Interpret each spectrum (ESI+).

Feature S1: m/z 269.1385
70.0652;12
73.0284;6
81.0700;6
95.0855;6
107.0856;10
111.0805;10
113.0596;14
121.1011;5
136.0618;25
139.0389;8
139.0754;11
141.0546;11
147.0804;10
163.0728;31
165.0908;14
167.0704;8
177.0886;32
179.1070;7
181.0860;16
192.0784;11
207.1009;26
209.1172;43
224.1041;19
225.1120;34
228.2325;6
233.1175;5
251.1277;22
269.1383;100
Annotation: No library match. Formula: undetermined. Mass differences fit H2O to 251.1277, 2 H2O to 233.1175, C2H4O2 to 209.1172, C6H10O5 to 107.0856. Fragments with one fitting formula: 167.0704 C9H11O3+, 141.0546 C7H9O3+, 139.0389 C7H7O3+, 113.0596 C6H9O2+, 111.0805 C7H11O+, 107.0856 C8H11+, 95.0855 C7H11+, 81.0700 C6H9+, 73.0284 C3H5O2+, 70.0652 C4H8N+. Commonly read as 70.0652 (proline immonium), though other structures fit. Elutes at 9.6 min.

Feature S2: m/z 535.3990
81.0699;2
95.0856;2
107.0492;7 (C7H7O+)
111.0805;7 (C7H11O+)
119.0855;2
133.1012;2
139.0389;5 (C7H7O3+)
141.0547;12 (C7H9O3+)
145.1013;3
157.1016;2
168.1020;3
173.0964;4 (C12H13O+)
174.1041;4
175.1110;2
177.0909;3
181.0861;5 (C10H13O3+)
201.0918;2
205.1223;6 (C13H17O2+)
207.1017;4
208.1091;6
209.1173;11 (C12H17O3+)
219.1019;3
233.1173;23 (C14H17O3+)
234.1201;2
251.1279;100 (C14H19O4+)
252.1311;8
283.2427;2
Annotation: Best ion formula, uncertain: C32H55O6+. Elutes at 9.7 min.

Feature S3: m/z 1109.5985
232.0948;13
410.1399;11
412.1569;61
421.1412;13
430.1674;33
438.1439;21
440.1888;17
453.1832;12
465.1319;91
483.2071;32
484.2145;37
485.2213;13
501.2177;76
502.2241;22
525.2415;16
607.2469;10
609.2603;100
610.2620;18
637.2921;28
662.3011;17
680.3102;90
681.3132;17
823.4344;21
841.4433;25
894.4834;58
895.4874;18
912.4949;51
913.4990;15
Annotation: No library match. Formula: undetermined. Elutes at 9.7 min.

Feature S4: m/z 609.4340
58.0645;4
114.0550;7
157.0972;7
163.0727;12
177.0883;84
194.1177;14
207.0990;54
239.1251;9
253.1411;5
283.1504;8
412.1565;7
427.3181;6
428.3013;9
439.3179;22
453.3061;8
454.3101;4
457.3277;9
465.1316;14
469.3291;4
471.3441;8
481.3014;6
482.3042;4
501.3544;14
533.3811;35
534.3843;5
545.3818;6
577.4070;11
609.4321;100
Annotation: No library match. Tentative formulas, best first: C31H57N6O6+ 0.15. Mass differences fit CH4O to 577.4070. Fragments with one fitting formula: 157.0972 C7H13N2O2+, 114.0550 C5H8NO2+. Elutes at 9.7 min.

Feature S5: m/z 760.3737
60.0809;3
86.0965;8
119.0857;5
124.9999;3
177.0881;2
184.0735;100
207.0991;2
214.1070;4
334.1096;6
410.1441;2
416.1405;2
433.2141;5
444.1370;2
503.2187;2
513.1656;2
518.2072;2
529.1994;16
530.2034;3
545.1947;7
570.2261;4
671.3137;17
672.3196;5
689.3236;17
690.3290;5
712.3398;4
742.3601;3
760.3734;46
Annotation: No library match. Formula: undetermined. Fragments with one fitting formula: 119.0857 C9H11+, 86.0965 C5H12N+. Elutes at 9.7 min.

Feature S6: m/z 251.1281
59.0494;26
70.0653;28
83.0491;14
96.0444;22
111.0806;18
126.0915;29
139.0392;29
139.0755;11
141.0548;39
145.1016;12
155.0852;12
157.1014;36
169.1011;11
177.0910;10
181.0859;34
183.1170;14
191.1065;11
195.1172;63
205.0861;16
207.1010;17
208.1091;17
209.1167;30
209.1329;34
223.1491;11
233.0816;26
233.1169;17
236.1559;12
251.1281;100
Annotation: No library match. Formula: undetermined. Mass differences fit H2O to 233.1169, C2H2O to 209.1167, C2H6O to 205.0861, C2H4O2 to 191.1065. Fragments with one fitting formula: 157.1014 C12H13+, 145.1016 C11H13+, 141.0548 C7H9O3+, 139.0755 C8H11O2+, 139.0392 C7H7O3+, 126.0915 C7H12NO+, 111.0806 C7H11O+, 83.0491 C5H7O+, 70.0653 C4H8N+, 59.0494 C3H7O+. Commonly read as 70.0653 (proline immonium), though other structures fit. Elutes at 9.8 min.

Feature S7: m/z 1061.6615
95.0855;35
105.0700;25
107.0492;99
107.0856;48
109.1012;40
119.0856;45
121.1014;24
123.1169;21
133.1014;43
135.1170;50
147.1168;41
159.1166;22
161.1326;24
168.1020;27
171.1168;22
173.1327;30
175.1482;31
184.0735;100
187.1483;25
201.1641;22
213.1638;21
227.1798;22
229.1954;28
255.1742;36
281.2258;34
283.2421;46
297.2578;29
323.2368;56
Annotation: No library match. Formula: undetermined. Fragments with one fitting formula: 173.1327 C13H17+, 171.1168 C13H15+, 161.1326 C12H17+, 159.1166 C12H15+, 147.1168 C11H15+, 135.1170 C10H15+, 133.1014 C10H13+, 123.1169 C9H15+, 119.0856 C9H11+, 109.1012 C8H13+, 107.0856 C8H11+, 107.0492 C7H7O+, 105.0700 C8H9+, 95.0855 C7H11+. Elutes at 9.8 min.

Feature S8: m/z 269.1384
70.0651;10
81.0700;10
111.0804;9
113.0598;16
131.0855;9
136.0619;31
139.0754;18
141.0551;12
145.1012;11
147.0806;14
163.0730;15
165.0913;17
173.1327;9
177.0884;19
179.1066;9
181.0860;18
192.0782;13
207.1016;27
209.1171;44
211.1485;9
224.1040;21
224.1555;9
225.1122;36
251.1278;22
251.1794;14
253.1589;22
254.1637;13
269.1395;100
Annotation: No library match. Formula: undetermined. Mass differences fit H2O to 251.1278, C2H4O2 to 209.1171. Fragments with one fitting formula: 165.0913 C10H13O2+, 145.1012 C11H13+, 141.0551 C7H9O3+, 131.0855 C10H11+, 113.0598 C6H9O2+, 111.0804 C7H11O+, 81.0700 C6H9+, 70.0651 C4H8N+. Commonly read as 70.0651 (proline immonium), though other structures fit. Elutes at 10.1 min.

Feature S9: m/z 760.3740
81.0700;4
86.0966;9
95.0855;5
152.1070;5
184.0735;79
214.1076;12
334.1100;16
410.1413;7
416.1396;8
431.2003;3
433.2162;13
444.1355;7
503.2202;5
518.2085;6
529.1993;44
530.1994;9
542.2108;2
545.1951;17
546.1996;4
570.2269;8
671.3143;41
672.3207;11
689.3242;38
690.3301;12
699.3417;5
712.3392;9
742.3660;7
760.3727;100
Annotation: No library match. Formula: undetermined. Fragments with one fitting formula: 152.1070 C9H14NO+, 95.0855 C7H11+, 86.0966 C5H12N+, 81.0700 C6H9+. Elutes at 10.1 min.

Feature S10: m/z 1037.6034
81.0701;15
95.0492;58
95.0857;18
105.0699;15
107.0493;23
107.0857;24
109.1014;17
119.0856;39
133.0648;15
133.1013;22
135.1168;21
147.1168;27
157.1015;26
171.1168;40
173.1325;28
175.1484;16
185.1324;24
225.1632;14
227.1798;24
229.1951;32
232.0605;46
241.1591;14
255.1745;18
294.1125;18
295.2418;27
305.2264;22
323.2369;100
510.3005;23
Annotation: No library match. Formula: undetermined. Fragments with one fitting formula: 173.1325 C13H17+, 171.1168 C13H15+, 157.1015 C12H13+, 147.1168 C11H15+, 135.1168 C10H15+, 133.1013 C10H13+, 119.0856 C9H11+, 109.1014 C8H13+, 107.0857 C8H11+, 107.0493 C7H7O+, 105.0699 C8H9+, 95.0857 C7H11+, 95.0492 C6H7O+, 81.0701 C6H9+. Elutes at 10.8 min.

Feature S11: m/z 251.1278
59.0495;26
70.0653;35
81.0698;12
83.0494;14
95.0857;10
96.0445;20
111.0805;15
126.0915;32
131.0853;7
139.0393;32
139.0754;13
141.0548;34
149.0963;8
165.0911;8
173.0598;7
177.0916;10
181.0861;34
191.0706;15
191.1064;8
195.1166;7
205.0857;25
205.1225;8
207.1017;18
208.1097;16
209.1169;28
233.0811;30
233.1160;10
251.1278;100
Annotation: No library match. Formula: undetermined. Mass differences fit C2H2O to 209.1169, CH2O2 to 205.1225, C2H6O to 205.0857, C2H4O2 to 191.1064. Fragments with one fitting formula: 149.0963 C10H13O+, 141.0548 C7H9O3+, 139.0393 C7H7O3+, 131.0853 C10H11+, 126.0915 C7H12NO+, 111.0805 C7H11O+, 95.0857 C7H11+, 83.0494 C5H7O+, 81.0698 C6H9+, 70.0653 C4H8N+, 59.0495 C3H7O+. Commonly read as 70.0653 (proline immonium), though other structures fit. Elutes at 10.8 min.

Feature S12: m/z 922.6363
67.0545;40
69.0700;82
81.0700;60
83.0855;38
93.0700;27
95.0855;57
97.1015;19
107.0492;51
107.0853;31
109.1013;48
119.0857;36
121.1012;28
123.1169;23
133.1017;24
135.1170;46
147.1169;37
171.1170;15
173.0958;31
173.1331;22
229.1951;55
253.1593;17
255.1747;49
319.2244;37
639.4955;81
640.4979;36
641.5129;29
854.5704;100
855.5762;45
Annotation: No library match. Formula: undetermined. Fragments with one fitting formula: 173.1331 C13H17+, 171.1170 C13H15+, 147.1169 C11H15+, 135.1170 C10H15+, 133.1017 C10H13+, 123.1169 C9H15+, 119.0857 C9H11+, 109.1013 C8H13+, 107.0853 C8H11+, 107.0492 C7H7O+, 97.1015 C7H13+, 95.0855 C7H11+, 93.0700 C7H9+, 83.0855 C6H11+, 81.0700 C6H9+, 69.0700 C5H9+, 67.0545 C5H7+. Elutes at 11.1 min.

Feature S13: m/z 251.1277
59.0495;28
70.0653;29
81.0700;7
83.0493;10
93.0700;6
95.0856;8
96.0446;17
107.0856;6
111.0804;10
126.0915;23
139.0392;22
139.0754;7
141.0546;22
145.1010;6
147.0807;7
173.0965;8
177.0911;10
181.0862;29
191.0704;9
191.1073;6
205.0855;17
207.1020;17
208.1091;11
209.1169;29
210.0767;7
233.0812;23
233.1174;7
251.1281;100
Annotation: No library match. Formula: undetermined. Mass differences fit H2O to 233.1174, C2H2O to 209.1169, C2H6O to 205.0855, C2H4O2 to 191.1073. Fragments with one fitting formula: 145.1010 C11H13+, 141.0546 C7H9O3+, 139.0392 C7H7O3+, 126.0915 C7H12NO+, 111.0804 C7H11O+, 107.0856 C8H11+, 95.0856 C7H11+, 93.0700 C7H9+, 83.0493 C5H7O+, 81.0700 C6H9+, 70.0653 C4H8N+, 59.0495 C3H7O+. Commonly read as 70.0653 (proline immonium), though other structures fit. Elutes at 11.8 min.

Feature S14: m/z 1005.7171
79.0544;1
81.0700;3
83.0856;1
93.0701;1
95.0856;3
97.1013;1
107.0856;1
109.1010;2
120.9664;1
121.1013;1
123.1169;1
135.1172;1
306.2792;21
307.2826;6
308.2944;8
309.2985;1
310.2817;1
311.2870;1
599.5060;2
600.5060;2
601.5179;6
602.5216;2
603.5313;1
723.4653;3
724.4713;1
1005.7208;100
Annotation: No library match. Formula: undetermined. Fragments with one fitting formula: 109.1010 C8H13+, 95.0856 C7H11+, 93.0701 C7H9+, 83.0856 C6H11+, 81.0700 C6H9+. Elutes at 12.0 min.

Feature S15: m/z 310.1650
81.0700;2
84.9598;3
136.0619;3
139.0390;2
167.0704;3
168.0782;35 (C9H12O3+•)
190.9156;3
212.9721;26
213.9741;2
218.9105;2
226.9514;21
230.9827;30
235.9882;3
244.8860;2
245.0472;5
245.8869;5
246.0500;3
246.8824;10
246.9057;10
253.9984;9
264.8925;3
264.9163;6
265.1073;100 (C14H17O5+)
266.1104;7
269.8969;3
286.0867;3
287.0459;5
293.2121;5
Annotation: Best ion formula, uncertain: C16H24NO5+. Another ion of the same compound would help confirm this. Elutes at 12.4 min.

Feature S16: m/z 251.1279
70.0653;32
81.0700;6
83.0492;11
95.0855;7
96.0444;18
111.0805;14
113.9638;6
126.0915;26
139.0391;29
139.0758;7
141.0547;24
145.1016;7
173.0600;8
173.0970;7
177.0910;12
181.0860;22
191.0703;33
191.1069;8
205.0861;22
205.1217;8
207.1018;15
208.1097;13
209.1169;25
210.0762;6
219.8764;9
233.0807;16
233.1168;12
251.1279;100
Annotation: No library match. Formula: undetermined. Mass differences fit H2O to 233.1168, C2H2O to 209.1169, CH2O2 to 205.1217, C2H6O to 205.0861. Fragments with one fitting formula: 145.1016 C11H13+, 141.0547 C7H9O3+, 139.0758 C8H11O2+, 139.0391 C7H7O3+, 126.0915 C7H12NO+, 111.0805 C7H11O+, 95.0855 C7H11+, 83.0492 C5H7O+, 81.0700 C6H9+, 70.0653 C4H8N+. Commonly read as 70.0653 (proline immonium), though other structures fit. Elutes at 12.5 min.

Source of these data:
Sample origin: Alternaria
Instrument: Q Exactive
Time: 3 weeks
Method: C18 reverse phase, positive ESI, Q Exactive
Extract: ethyl acetate
Material: fungal culture extract
Project: Chemical and Genetic Fungal Diversity
Repository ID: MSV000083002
